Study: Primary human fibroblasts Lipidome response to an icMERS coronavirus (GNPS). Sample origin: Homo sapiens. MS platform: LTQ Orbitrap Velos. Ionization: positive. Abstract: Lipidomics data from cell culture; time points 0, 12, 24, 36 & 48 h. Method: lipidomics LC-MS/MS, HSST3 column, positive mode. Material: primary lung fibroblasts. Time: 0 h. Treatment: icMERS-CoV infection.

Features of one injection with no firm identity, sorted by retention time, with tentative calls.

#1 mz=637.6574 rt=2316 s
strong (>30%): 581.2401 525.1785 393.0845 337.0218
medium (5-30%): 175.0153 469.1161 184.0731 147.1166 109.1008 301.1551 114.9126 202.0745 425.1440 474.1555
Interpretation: Fragments with one fitting formula: 147.1166 C11H15+, 109.1008 C8H13+.

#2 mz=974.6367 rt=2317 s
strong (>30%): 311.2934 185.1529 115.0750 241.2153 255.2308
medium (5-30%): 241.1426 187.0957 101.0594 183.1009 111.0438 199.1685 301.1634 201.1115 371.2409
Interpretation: Fragments with one fitting formula: 115.0750 C6H11O2+, 111.0438 C6H7O2+, 101.0594 C5H9O2+.

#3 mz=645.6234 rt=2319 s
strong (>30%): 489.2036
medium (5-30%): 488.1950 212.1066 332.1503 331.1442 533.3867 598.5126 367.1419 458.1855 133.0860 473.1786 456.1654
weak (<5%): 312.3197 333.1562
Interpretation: The ion is C40H82N2NaO2+. This ion alone may not settle the call. Much of the strong signal is not assigned to this ion.

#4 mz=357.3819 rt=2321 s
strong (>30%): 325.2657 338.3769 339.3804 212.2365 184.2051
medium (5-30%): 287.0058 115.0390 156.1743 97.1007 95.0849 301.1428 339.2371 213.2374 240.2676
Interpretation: Fragments with one fitting formula: 156.1743 C10H22N+, 115.0390 C5H7O3+, 97.1007 C7H13+, 95.0849 C7H11+.

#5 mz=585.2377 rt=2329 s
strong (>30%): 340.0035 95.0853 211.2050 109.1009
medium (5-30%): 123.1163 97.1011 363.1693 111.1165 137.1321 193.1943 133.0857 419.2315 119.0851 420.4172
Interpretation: Fragments with one fitting formula: 137.1321 C10H17+, 133.0857 C6H13O3+, 123.1163 C9H15+, 119.0851 C9H11+, 111.1165 C8H15+, 109.1009 C8H13+, 97.1011 C7H13+, 95.0853 C7H11+.

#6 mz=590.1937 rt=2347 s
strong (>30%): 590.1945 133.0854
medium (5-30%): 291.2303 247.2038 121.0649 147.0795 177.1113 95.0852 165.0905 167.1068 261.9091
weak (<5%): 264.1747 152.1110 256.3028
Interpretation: Fragments with one fitting formula: 167.1068 C10H15O2+, 133.0854 C6H13O3+, 121.0649 C8H9O+, 95.0852 C7H11+.

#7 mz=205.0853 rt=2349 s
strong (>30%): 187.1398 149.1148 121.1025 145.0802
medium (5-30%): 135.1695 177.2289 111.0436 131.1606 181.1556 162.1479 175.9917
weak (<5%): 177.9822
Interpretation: The ion is C12H13O3+. This scan alone may not settle the call. Much of the strong signal is not assigned to this ion.

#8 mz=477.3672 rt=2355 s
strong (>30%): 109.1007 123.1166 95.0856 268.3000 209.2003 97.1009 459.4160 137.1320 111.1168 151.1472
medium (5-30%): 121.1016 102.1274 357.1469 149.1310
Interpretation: Candidate ion formulas, none certain: C28H49N2O4+ (score 0.55, explains 64%). If right, neutral C28H48N2O4, [M+H]+. If C28H49N2O4+: assigned ions: 268.3000 C18H38N+, 209.2003 C13H25N2+, 151.1472 C11H19+, 137.1320 C10H17+, 123.1166 C9H15+, 121.1016 C9H13+, 111.1168 C8H15+, 109.1007 C8H13+, 102.1274 C6H16N+, 97.1009 C7H13+, 95.0856 C7H11+.

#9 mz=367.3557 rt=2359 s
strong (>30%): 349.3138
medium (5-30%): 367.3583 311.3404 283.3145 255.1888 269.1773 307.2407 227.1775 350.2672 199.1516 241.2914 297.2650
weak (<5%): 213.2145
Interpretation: The ion is C24H47O2+. This scan alone may not settle the call. Much of the strong signal is not assigned to this ion.

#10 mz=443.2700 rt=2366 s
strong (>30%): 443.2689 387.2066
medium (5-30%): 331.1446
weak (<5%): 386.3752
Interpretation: Candidate ion formulas, none certain: C28H40ClO2+ (score 0.13, explains 72%).

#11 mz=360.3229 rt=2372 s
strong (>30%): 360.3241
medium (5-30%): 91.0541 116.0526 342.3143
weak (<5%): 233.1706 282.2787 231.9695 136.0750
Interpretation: Best ion formula, uncertain: C24H42NO+. Confidence 0.74.
Assigned peaks: m/z 91.0541 C7H7+; m/z 136.0750 C8H10NO+; m/z 282.2787 C18H36NO+ loss of C6H6; m/z 342.3143 C24H40N+ loss of H2O; m/z 360.3241 C24H42NO+ precursor

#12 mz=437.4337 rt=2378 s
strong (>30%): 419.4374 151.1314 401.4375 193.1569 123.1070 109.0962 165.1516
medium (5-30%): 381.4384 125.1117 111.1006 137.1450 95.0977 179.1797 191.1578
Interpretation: The ion is C29H57O2+. This scan alone may not settle the call. Much of the strong signal is not assigned to this ion.

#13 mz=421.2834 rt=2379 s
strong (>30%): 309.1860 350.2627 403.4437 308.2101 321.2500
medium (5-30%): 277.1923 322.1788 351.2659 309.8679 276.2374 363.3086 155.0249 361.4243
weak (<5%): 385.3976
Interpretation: The ion is C27H37N2O2+. This scan alone may not settle the call.

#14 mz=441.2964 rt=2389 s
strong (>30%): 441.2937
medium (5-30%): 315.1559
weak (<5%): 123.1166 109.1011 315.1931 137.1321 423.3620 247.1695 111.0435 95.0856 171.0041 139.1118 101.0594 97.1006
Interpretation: Fragments with one fitting formula: 139.1118 C9H15O+, 137.1321 C10H17+, 123.1166 C9H15+, 111.0435 C6H7O2+, 109.1011 C8H13+, 101.0594 C5H9O2+, 97.1006 C7H13+, 95.0856 C7H11+.

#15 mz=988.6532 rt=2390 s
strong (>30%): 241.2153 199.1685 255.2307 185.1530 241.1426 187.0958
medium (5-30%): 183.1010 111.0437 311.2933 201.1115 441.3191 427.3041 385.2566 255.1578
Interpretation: Fragments with one fitting formula: 111.0437 C6H7O2+.
